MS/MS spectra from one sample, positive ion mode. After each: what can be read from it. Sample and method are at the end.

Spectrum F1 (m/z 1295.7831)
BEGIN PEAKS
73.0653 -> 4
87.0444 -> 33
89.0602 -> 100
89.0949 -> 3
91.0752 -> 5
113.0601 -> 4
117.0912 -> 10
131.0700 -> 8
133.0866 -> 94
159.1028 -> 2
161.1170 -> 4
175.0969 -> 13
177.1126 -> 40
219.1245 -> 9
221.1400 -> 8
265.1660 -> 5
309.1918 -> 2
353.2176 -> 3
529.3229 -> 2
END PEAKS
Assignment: Best ion formula, uncertain: C58H119O30+. (p = 0.80). Observed at 11.8 min.
Annotated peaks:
73.0653: C4H9O+
87.0444: C4H7O2+
89.0602: C4H9O2+
91.0752: C4H11O2+
113.0601: C6H9O2+
117.0912: C6H13O2+
131.0700: C6H11O3+
133.0866: C6H13O3+
161.1170: C8H17O3+
175.0969: C8H15O4+
177.1126: C8H17O4+
265.1660: C12H25O6+

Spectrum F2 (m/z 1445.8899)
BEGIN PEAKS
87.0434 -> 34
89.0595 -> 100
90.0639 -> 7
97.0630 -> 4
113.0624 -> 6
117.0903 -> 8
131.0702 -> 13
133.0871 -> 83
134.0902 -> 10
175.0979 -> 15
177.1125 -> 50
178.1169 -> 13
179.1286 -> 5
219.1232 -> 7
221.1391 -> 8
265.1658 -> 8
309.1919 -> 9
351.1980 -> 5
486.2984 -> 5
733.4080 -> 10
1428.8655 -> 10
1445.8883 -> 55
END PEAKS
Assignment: Neutral losses: NH3 to 1428.8655. No confident formula. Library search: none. Observed at 12.1 min.

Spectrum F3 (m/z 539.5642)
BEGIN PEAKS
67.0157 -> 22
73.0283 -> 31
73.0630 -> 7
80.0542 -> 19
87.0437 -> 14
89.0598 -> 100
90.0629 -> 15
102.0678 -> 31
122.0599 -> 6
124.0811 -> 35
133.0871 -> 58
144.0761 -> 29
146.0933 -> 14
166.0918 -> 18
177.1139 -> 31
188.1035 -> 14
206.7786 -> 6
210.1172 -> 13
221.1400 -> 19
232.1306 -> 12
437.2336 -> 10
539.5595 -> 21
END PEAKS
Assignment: No confident formula. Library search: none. Observed at 13.0 min.

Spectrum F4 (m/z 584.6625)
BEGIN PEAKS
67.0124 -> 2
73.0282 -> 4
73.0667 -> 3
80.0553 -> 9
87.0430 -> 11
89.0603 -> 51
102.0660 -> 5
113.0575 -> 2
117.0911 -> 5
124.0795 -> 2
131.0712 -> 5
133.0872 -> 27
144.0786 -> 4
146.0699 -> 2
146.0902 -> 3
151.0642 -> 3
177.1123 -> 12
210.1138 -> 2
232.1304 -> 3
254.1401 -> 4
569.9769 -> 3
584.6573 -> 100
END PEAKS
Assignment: No confident formula. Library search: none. Observed at 12.5 min.

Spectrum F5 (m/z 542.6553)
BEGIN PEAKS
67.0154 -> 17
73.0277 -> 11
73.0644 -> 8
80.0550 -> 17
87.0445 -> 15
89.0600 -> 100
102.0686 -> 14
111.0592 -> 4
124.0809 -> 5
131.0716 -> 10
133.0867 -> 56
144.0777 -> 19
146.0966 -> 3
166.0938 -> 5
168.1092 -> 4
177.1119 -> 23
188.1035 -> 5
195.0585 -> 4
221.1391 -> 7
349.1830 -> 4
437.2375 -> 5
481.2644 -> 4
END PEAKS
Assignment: No confident formula. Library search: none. Observed at 12.3 min.

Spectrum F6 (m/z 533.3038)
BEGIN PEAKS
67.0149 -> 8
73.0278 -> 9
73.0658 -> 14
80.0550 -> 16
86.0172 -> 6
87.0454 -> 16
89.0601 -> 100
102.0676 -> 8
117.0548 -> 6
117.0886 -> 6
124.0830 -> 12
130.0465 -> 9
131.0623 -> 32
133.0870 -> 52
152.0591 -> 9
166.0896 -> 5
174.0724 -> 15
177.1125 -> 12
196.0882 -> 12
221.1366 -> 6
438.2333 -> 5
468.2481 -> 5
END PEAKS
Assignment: No confident formula. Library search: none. Observed at 12.3 min.

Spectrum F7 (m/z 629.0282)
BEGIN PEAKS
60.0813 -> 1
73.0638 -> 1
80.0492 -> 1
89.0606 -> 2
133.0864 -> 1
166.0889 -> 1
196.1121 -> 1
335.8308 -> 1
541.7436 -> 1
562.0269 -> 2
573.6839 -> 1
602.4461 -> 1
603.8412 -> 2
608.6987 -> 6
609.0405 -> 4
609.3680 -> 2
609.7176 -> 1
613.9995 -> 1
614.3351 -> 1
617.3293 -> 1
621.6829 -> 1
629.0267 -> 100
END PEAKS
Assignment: No confident formula. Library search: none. Observed at 12.7 min.

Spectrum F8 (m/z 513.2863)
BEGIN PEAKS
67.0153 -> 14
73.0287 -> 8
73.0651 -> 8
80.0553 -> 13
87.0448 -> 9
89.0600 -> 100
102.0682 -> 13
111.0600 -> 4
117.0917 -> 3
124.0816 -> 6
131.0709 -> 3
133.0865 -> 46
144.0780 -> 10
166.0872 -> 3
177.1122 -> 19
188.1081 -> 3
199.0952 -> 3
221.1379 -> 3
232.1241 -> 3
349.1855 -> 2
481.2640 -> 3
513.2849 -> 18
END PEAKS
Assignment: No confident formula. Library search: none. Observed at 12.2 min.

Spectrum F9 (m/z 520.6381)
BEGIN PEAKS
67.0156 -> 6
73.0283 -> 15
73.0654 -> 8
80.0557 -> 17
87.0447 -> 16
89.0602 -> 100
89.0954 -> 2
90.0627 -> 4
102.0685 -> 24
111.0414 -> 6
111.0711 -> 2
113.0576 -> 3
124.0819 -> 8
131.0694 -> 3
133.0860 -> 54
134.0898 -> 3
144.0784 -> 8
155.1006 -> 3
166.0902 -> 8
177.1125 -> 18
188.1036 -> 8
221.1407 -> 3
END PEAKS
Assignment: No confident formula. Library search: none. Observed at 12.3 min.

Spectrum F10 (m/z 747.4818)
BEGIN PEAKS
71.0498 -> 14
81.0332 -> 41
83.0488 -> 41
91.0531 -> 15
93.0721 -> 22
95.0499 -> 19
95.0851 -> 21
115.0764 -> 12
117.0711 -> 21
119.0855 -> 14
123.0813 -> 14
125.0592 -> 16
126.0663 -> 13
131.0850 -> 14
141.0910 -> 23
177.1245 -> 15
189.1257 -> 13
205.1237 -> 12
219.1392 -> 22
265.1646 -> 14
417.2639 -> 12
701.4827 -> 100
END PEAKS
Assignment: No confident formula. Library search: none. Observed at 11.2 min.

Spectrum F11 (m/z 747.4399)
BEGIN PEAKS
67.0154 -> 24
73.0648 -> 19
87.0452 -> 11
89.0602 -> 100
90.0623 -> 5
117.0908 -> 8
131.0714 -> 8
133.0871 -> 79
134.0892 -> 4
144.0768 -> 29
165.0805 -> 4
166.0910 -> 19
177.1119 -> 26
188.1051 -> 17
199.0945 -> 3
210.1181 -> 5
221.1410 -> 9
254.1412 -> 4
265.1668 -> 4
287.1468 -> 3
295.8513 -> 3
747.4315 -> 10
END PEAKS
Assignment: No confident formula. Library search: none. Observed at 12.1 min.

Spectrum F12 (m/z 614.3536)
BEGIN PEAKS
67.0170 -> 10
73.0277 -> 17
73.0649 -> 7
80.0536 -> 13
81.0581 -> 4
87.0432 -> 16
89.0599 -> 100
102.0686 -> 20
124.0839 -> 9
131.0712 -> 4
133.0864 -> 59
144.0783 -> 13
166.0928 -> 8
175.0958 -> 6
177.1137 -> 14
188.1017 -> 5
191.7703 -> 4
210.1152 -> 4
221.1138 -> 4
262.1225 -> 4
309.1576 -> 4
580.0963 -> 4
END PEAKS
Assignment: No confident formula. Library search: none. Observed at 12.6 min.

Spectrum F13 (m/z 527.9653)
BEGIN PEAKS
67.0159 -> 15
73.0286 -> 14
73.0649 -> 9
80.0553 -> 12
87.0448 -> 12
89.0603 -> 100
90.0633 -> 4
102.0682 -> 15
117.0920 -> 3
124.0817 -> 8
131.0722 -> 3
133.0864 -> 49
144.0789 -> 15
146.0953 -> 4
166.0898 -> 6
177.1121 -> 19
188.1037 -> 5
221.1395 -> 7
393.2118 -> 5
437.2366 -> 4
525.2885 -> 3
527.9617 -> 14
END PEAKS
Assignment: No confident formula. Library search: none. Observed at 12.3 min.

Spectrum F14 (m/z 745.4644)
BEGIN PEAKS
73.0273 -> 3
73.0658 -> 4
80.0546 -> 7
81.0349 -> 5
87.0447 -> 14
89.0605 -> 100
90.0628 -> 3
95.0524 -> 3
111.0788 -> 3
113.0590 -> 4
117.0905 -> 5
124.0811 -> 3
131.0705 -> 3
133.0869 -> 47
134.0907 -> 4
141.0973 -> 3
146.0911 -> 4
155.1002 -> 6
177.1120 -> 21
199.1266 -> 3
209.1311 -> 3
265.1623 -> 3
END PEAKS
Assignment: No confident formula. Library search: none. Observed at 12.2 min.

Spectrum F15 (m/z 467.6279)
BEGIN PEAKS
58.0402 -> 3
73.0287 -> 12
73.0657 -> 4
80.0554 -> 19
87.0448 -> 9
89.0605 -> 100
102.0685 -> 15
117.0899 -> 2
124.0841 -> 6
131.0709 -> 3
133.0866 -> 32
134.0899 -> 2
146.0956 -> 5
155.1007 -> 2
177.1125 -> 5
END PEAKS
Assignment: No confident formula. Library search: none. Observed at 12.0 min.

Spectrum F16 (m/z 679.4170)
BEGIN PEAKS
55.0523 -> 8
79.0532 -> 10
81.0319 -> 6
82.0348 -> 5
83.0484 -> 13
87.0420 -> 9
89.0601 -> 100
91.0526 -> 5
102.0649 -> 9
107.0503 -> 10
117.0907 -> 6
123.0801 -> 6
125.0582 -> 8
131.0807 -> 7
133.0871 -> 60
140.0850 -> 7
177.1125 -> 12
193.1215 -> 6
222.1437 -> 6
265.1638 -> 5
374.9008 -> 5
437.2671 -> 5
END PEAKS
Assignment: Likely HO-PEG15-OH, OCCOCCOCCOCCOCCOCCOCCOCCOCCOCCOCCOCCOCCOCCOCCO (C30H62O16, [M+H]+). This scan alone may not settle the call. (p = 0.84). Observed at 12.0 min.
Annotated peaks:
83.0484: C5H7O+
89.0601: C4H9O2+ (*CCOCCO)
107.0503: C7H7O+
117.0907: C6H13O2+
123.0801: C8H11O+
133.0871: C6H13O3+ (*CCOCCOCCO)
177.1125: C8H17O4+ (*CCOCCOCCOCCO)
265.1638: C12H25O6+ (*CCOCCOCCOCCOCCOCCO)
Ranked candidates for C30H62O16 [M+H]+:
84% HO-PEG15-OH, OCCOCCOCCOCCOCCOCCOCCOCCOCCOCCOCCOCCOCCOCCOCCO
16% not listed

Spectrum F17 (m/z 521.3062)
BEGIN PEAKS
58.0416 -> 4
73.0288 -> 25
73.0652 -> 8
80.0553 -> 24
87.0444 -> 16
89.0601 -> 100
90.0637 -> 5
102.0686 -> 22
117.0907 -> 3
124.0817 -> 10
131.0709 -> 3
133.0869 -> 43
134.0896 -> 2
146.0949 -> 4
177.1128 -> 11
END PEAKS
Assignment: Ranked ion formulas (unconfirmed): C29H46O6P+ (score 0.19, explains 66%). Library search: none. Observed at 12.3 min.

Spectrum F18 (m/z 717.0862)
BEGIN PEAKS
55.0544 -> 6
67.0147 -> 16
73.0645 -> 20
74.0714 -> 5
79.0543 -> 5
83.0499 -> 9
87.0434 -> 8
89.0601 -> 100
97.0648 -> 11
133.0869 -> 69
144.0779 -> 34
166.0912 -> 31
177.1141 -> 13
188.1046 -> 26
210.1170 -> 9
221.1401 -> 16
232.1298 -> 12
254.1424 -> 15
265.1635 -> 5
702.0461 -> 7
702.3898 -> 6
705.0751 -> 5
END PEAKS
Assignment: No confident formula. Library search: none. Observed at 13.0 min.

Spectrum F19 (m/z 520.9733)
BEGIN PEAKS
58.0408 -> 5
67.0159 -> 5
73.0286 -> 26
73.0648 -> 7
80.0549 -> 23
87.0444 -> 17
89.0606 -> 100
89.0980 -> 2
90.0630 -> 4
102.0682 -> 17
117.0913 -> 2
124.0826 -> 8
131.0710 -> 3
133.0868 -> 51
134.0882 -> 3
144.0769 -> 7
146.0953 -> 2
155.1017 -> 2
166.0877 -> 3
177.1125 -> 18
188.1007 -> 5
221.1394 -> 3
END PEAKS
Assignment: No confident formula. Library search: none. Observed at 12.3 min.

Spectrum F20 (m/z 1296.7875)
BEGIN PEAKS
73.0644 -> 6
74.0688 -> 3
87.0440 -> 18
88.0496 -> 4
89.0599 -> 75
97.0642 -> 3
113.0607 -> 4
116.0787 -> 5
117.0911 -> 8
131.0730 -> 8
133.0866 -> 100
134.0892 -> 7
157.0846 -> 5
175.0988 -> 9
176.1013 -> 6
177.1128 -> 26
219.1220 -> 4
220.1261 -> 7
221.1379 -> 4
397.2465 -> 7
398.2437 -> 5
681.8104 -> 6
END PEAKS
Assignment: C58H119O30+; most likely C58H118O30 as [M+H]+. No structure assigned. What was isolated is the M+1 isotope of that ion. (p = 0.74). Observed at 11.9 min.

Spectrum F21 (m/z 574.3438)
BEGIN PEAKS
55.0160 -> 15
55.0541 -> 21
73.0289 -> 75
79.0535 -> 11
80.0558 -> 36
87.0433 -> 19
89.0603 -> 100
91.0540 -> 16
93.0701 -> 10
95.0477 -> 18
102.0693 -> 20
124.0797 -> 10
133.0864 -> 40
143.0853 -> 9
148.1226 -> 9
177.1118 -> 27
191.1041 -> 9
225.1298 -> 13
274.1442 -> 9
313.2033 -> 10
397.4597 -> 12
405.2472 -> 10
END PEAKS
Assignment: No confident formula. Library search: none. Observed at 11.8 min.

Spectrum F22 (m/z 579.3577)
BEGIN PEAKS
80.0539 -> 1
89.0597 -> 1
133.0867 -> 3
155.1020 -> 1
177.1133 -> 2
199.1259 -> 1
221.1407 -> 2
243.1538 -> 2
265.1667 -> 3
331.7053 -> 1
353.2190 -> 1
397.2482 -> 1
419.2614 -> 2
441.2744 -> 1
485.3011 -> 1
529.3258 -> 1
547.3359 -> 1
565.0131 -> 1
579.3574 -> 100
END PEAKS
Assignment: No confident formula. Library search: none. Observed at 12.6 min.

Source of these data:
Source: Mus musculus
MS platform: 6545 Q-TOF LC/MS
Treatment: untreated control
Extract: chloroform-methanol-water (1:3:1)
Health: healthy
Latitude and longitude as deposited: 40.00 N, 83.02 W
Material: bronchoalveolar lavage fluid
Project: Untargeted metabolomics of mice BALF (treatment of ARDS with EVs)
